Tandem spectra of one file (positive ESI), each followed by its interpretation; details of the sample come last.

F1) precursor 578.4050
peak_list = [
    (177.0545, 9, "C10H9O3+"),
    (255.2089, 12),
    (256.2189, 3, "C19H28+•"),
    (415.1628, 3),
    (560.3932, 5, "C33H54NO6+"),
    (578.4068, 100, "C33H56NO7+ (precursor)")
]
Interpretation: Ion formula C33H56NO7+; adduct and structure open. Likely class: Steroids and steroid derivatives. This scan alone may not settle the call. Estimated probability 0.96. Retention time: 274 s.

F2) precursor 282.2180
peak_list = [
    (69.0702, 1),
    (71.0497, 3),
    (81.0483, 1),
    (81.0717, 2),
    (95.0858, 5, "C7H11+"),
    (114.0663, 10, "C4H8N3O+"),
    (124.0866, 3),
    (136.1109, 1),
    (140.1434, 4),
    (149.0112, 2),
    (169.1599, 3),
    (179.1548, 37, "C11H19N2+"),
    (180.1548, 5),
    (222.1983, 13),
    (250.1916, 100, "C14H24N3O+"),
    (251.1940, 11),
    (252.2011, 2),
    (282.2213, 5, "C15H28N3O2+ (precursor)")
]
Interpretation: Ion C15H28N3O2+, likely [M+H]+ of C15H27N3O2; structure open. Estimated probability 0.82. Retention time: 318 s.

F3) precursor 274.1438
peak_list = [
    (105.0460, 3),
    (124.0751, 28, "C7H10NO+ (*C=CC(=O)N1CCCC1)"),
    (131.0089, 3),
    (135.0439, 100, "C8H7O2+ methylenedioxybenzyl or methoxybenzoyl"),
    (135.0818, 2),
    (136.0477, 8),
    (139.0995, 7),
    (149.0150, 2),
    (161.0612, 3),
    (167.1438, 2),
    (195.1388, 5),
    (274.1453, 17, "C16H20NO3+ (precursor)")
]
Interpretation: [M+H]+ of C16H19NO3, probably Piperamide-C5:1, O=C(C=CCCc1ccc2c(c1)OCO2)N1CCCC1. Likely class: Benzodioxoles. Estimated probability 0.71. Retention time: 331 s.
Possible structures for C16H19NO3 [M+H]+ (probability): Piperamide-C5:1, O=C(C=CCCc1ccc2c(c1)OCO2)N1CCCC1: 0.71; something else: 0.29

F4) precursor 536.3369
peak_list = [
    (104.1071, 14, "C5H14NO+"),
    (124.9993, 6, "C2H6O4P+"),
    (184.0735, 100, "C5H15NO4P+"),
    (184.1086, 3),
    (185.0788, 8),
    (258.1129, 4),
    (518.3224, 14),
    (519.3287, 6),
    (534.3234, 6)
]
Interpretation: A weak lead: LPC 18:2;O, C26H50NO8P, [M+H]+. Estimated probability 0.91. Retention time: 351 s.

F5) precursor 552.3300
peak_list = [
    (86.0949, 6),
    (104.1085, 20),
    (105.1113, 6),
    (184.0739, 100, "C5H15NO4P+"),
    (185.0762, 7),
    (299.1127, 9),
    (312.1256, 8),
    (464.2418, 16, "C21H39NO8P+"),
    (518.3282, 12),
    (535.3395, 6)
]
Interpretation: Ion formula probably C26H51NO9P+. This ion alone may not settle the call. Estimated probability 0.58. Retention time: 358 s.

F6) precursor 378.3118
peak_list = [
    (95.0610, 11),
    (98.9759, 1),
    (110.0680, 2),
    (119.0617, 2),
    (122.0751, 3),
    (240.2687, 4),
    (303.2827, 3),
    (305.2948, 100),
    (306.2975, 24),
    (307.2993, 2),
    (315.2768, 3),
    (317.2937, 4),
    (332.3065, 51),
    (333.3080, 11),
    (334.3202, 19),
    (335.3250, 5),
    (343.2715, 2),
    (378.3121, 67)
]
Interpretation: Precursor loses CH2O2 to 332.3065. Tentative formulas, best first: C22H40N3O2+ (score 0.58, explains 44%). Top candidate: [M+H]+ of C22H39N3O2. Under C22H40N3O2+: fragment formulas: 332.3065 C21H38N3+, 305.2948 C20H37N2+, 240.2687 C16H34N+, 95.0610 C5H7N2+. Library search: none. Retention time: 366 s.

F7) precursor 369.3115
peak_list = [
    (149.0118, 2),
    (277.2272, 2),
    (277.2621, 15),
    (278.2701, 2),
    (291.2797, 53, "C19H35N2+"),
    (292.2836, 12),
    (305.2956, 8, "C20H37N2+"),
    (306.2967, 3),
    (307.2756, 6, "C19H35N2O+"),
    (308.2860, 2),
    (321.2888, 19),
    (322.2968, 3),
    (333.2915, 27, "C21H37N2O+"),
    (334.2938, 7),
    (351.3012, 42, "C21H39N2O2+"),
    (352.3049, 10),
    (353.3048, 2),
    (369.3123, 100, "C21H41N2O3+ (precursor)")
]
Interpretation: Ion C21H41N2O3+, likely [M+H]+ of C21H40N2O3; structure open. Estimated probability 0.75. Retention time: 375 s.

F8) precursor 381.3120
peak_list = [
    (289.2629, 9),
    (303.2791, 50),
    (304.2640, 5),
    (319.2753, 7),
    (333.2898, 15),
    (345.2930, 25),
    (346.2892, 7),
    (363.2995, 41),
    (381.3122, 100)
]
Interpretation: Ion formula probably C22H41N2O3+. Retention time: 376 s.

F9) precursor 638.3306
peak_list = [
    (122.0602, 10, "C7H8NO+"),
    (140.0700, 9, "C7H10NO2+"),
    (152.0707, 22, "C8H10NO2+"),
    (170.0817, 10, "C8H12NO3+"),
    (188.0916, 52, "C8H14NO4+"),
    (189.0956, 5),
    (206.1022, 11, "C8H16NO5+"),
    (220.0359, 8),
    (294.0749, 9, "C10H17NO7P+"),
    (335.2579, 100, "C21H35O3+"),
    (336.2616, 24),
    (536.2761, 13),
    (537.2813, 4),
    (554.2870, 43, "C28H45NO8P+"),
    (555.2908, 12),
    (584.3019, 8),
    (602.3098, 11, "C29H49NO10P+"),
    (603.3108, 5)
]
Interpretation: Tentatively Hexosyl LPE 18:3, CCC=CCC=CCC=CCCCCCCCC(=O)OC(CO)COP(=O)(O)OCCNC1OC(CO)C(O)C(O)C1O or a related isomer (C29H52NO12P, [M+H]+). Likely class: Glycerophospholipids. Estimated probability 0.57. Retention time: 380 s.
Possible structures for C29H52NO12P [M+H]+ (probability): Hexosyl LPE 18:3, CCC=CCC=CCC=CCCCCCCCC(=O)OC(CO)COP(=O)(O)OCCNC1OC(CO)C(O)C(O)C1O: 0.19; CCC=CCC=CCC=CCCCCCCCC(=O)OCC(O)COP(=O)(O)OCCNCC1(O)OCC(O)C(O)C1O (in silico): 0.07; CCC=CCC=CCC=CCCCCCCCC(=O)OC(CO)COP(=O)(O)OCCNCC1(O)OCC(O)C(O)C1O (in silico): 0.04; something else: 0.70

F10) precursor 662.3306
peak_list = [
    (122.0600, 19, "C7H8NO+"),
    (140.0699, 12, "C7H10NO2+"),
    (152.0707, 37, "C8H10NO2+"),
    (170.0824, 11, "C8H12NO3+"),
    (188.0921, 94, "C8H14NO4+"),
    (189.0950, 7),
    (206.1022, 16, "C8H16NO5+"),
    (220.0367, 13, "C7H11NO5P+"),
    (294.0741, 14, "C10H17NO7P+"),
    (359.2582, 100, "C23H35O3+"),
    (360.2617, 26),
    (560.2772, 24, "C30H43NO7P+"),
    (578.2880, 65, "C30H45NO8P+"),
    (579.2909, 23),
    (608.2983, 12, "C31H47NO9P+"),
    (622.0260, 10),
    (626.3107, 14, "C31H49NO10P+"),
    (627.3161, 7)
]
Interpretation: Ion formula probably C31H53NO12P+. Estimated probability 0.67. Retention time: 382 s.
Possible structures for C31H52NO12P [M+H]+ (probability): CCC=CCC=CCC=CCC=CCC=CCCCC(=O)OCC(O)COP(=O)(O)OCCNCC1(O)OCC(O)C(O)C1O (in silico): 0.11; CCC=CCC=CCC=CCC=CCC=CCCCC(=O)OC(CO)COP(=O)(O)OCCNCC1(O)OCC(O)C(O)C1O (in silico): 0.05; something else: 0.84

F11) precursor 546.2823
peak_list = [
    (93.0694, 8, "C7H9+"),
    (95.0867, 7),
    (104.1066, 11, "C5H14NO+"),
    (119.0832, 8),
    (133.1015, 11, "C10H13+"),
    (145.0998, 8),
    (147.1186, 9),
    (161.1336, 9, "C12H17+"),
    (173.0210, 8, "C3H10O6P+"),
    (175.1483, 8, "C13H19+"),
    (184.0741, 99, "C5H15NO4P+"),
    (185.0769, 13),
    (203.1761, 10),
    (361.2740, 100, "C23H37O3+"),
    (362.2786, 26),
    (374.2685, 8, "C23H36NO3+"),
    (381.3501, 7),
    (543.3252, 14)
]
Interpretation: Ion C26H45NO9P+, likely [M+H]+ of C26H44NO9P; structure open. Likely class: Glycerophospholipids. Estimated probability 0.87. Retention time: 398 s.

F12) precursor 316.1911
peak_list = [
    (86.0970, 8, "C5H12N+ (*N1CCCCC1)"),
    (105.0344, 14, "C7H5O+"),
    (112.0756, 12, "C6H10NO+ (*C(=O)N1CCCCC1)"),
    (135.0437, 100, "C8H7O2+"),
    (136.0493, 4),
    (136.9298, 10),
    (149.0595, 25, "C9H9O2+ (*C=Cc1ccc2c(c1)OCO2)"),
    (154.1209, 4),
    (154.9391, 8),
    (155.0847, 4),
    (168.1366, 5),
    (172.9523, 4),
    (194.1547, 5, "C12H20NO+ (*C=CCCCCC(=O)N1CCCCC1)"),
    (210.9686, 3),
    (228.9810, 6)
]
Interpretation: [M+H]+ of C19H25NO3, probably piperettine, O=C(CCCCC=Cc1ccc2c(c1)OCO2)N1CCCCC1. Likely class: Benzodioxoles. Estimated probability 0.77. Retention time: 402 s.
Possible structures for C19H25NO3 [M+H]+ (probability): piperettine, O=C(CCCCC=Cc1ccc2c(c1)OCO2)N1CCCCC1: 0.77; something else: 0.23

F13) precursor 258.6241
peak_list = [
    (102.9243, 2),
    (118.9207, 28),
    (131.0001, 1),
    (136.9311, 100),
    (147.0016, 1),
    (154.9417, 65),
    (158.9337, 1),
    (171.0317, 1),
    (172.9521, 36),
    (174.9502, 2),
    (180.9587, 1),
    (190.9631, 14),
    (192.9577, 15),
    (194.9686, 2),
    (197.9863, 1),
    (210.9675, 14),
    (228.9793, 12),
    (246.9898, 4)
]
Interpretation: Likely inorganic or metal-containing ion. Estimated probability 0.80. Retention time: 407 s.

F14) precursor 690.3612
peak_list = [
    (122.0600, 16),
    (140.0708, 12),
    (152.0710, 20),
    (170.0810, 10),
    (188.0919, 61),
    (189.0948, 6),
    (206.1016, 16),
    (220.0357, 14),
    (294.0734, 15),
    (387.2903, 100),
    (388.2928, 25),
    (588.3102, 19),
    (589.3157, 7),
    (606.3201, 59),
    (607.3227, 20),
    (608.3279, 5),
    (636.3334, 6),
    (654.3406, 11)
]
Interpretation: Precursor loses 2 H2O to 654.3406. Small ions: 152.0710 C8H10NO2+, 140.0708 C7H10NO2+, 122.0600 C7H8NO+. No confident formula. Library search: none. Retention time: 408 s.

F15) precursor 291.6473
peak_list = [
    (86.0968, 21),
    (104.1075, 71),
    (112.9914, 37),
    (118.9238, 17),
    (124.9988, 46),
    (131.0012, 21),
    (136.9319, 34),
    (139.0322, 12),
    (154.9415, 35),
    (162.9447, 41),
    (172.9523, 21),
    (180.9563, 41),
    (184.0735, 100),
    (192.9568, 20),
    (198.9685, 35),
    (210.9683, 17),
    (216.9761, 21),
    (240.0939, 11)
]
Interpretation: Small ions: 86.0968 C5H12N+. No confident formula. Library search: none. Retention time: 411 s.

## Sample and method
Source given for the study: food metagenome
Instrument: maXis
Sample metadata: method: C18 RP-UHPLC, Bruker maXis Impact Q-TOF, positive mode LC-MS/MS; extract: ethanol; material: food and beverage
Dataset: Global Foodomics dataset 3500
Tags: food
Accession: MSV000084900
